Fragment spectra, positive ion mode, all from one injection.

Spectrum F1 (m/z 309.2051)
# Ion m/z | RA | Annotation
67.0546 | 402 | C5H7+
69.0702 | 197 | C5H9+
71.0860 | 385 | C5H11+
79.0543 | 318 | C6H7+
81.0700 | 445 | C6H9+
83.0855 | 320 | C6H11+
91.0541 | 196 | C7H7+
93.0700 | 537 | C7H9+
95.0854 | 999 | C7H11+
99.0804 | 422 | C6H11O+
105.0698 | 197 | C8H9+
107.0853 | 360 | C8H11+
109.1011 | 425 | C8H13+
119.0854 | 331 | C9H11+
121.1008 | 205 | C9H13+
125.0960 | 219 | C8H13O+
135.1166 | 199 | C10H15+
137.0959 | 332 | C9H13O+
151.1117 | 338 | C10H15O+
155.1064 | 792 | C9H15O2+
163.0751 | 298 | C10H11O2+
277.2156 | 516 | 
-> The ion is C18H29O4+. This scan alone may not settle the call. RT = 5.7 min

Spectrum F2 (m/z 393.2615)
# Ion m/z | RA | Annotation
67.0546 | 43 | C5H7+
69.0701 | 32 | C5H9+
71.0493 | 42 | C4H7O+
79.0544 | 92 | C6H7+
81.0699 | 144 | C6H9+
83.0494 | 37 | C5H7O+
91.0543 | 52 | C7H7+
93.0698 | 53 | C7H9+
95.0854 | 86 | C7H11+
105.0700 | 109 | C8H9+
107.0854 | 35 | C8H11+
117.0697 | 32 | C9H9+
119.0856 | 37 | C9H11+
129.0544 | 125 | C6H9O3+
131.0855 | 55 | C10H11+
133.1011 | 41 | C10H13+
157.1002 | 35 | C12H13+
171.1171 | 43 | C13H15+
189.1636 | 31 | C14H21+
301.2167 | 51 | C20H29O2+ (C3H8O3 lost)
375.2491 | 39 | 
393.2609 | 999 | C23H37O5+ (precursor)
-> Best ion formula, uncertain: C23H37O5+. This scan alone may not settle the call. RT = 5.7 min

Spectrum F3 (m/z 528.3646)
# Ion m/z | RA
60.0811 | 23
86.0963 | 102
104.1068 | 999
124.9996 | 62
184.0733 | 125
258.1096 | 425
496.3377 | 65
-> Fragments with one fitting formula: 104.1068 C5H14NO+, 86.0963 C5H12N+. Often a marker: 104.1068 (choline); isomers are possible. Tentative formulas, best first: C25H55NO8P+ (score 0.45, explains 100%). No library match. RT = 5.7 min

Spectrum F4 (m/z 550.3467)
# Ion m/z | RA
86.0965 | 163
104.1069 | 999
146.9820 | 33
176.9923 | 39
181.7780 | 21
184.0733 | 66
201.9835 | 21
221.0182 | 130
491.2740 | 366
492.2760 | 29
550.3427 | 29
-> Precursor loses C3H9N to 491.2740. Tentative formulas, best first: C25H54NNaO8P+ (score 0.78, explains 77%). The first would be C25H54NO8P as [M+Na]+. Under C25H54NNaO8P+: main product ions: 491.2740 C22H45NaO8P+, 221.0182 C5H11NaO6P+, 104.1069 C5H14NO+, 86.0965 C5H12N+. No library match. RT = 5.8 min

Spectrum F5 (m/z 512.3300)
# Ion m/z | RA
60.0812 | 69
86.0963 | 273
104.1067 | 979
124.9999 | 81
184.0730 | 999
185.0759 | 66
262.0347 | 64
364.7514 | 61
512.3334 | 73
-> Fragments with one fitting formula: 104.1067 C5H14NO+, 86.0963 C5H12N+, 60.0812 C3H10N+. Often a marker: 104.1067 (choline); isomers are possible. Formula: undetermined. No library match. RT = 5.8 min

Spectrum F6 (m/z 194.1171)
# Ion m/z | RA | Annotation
58.0656 | 179 | C3H8N+
71.9520 | 39 | 
81.0335 | 24 | C5H5O+
81.0700 | 14 | 
93.0696 | 29 | C7H9+
95.0856 | 13 | 
107.0490 | 32 | C7H7O+ (C4H9NO lost)
111.9681 | 63 | 
112.9782 | 24 | 
130.9663 | 24 | 
133.1010 | 12 | 
135.0439 | 589 | C8H7O2+ (C3H9N lost)
136.0470 | 14 | 
148.9766 | 36 | 
194.1173 | 999 | C11H16NO2+ (precursor)
-> [M]+ of C11H16NO2; best candidate, uncertain: (4-carboxyphenyl)methyl-trimethylazanium, C[N+](C)(C)Cc1ccc(C(=O)O)cc1. RT = 5.8 min.
Candidates for C11H16NO2 [M]+, with the chance of each: (4-carboxyphenyl)methyl-trimethylazanium, C[N+](C)(C)Cc1ccc(C(=O)O)cc1 (0.55); (3-carboxyphenyl)methyl-trimethylazanium, C[N+](C)(C)Cc1cccc(C(=O)O)c1 (0.06); other (0.39)

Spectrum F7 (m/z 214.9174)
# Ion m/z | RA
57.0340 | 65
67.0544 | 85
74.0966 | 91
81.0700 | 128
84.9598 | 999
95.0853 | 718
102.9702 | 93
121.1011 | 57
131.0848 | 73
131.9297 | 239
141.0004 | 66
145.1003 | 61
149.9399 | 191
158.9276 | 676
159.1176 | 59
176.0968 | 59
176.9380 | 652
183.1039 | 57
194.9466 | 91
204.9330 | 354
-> Reads as inorganic or metal-containing ion. This scan alone may not settle the call. RT = 5.8 min

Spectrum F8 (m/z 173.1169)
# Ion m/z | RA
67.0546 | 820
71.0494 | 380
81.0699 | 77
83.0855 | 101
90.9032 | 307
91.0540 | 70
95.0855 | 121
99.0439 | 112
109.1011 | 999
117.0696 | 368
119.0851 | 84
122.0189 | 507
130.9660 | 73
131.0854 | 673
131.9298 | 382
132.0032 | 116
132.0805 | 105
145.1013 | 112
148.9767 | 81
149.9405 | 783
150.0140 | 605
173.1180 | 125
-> Likely formula C9H16O3 ([M+H]+, ion C9H17O3+). RT = 5.8 min

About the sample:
Organism: Mus musculus
Acquired on: Q Exactive
Preparation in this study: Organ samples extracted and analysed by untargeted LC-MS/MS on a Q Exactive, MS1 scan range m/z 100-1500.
Sample: material: heart; sex: female
Title: ABX 3D Mouse Plates 22-28
Keywords: 3DMouse
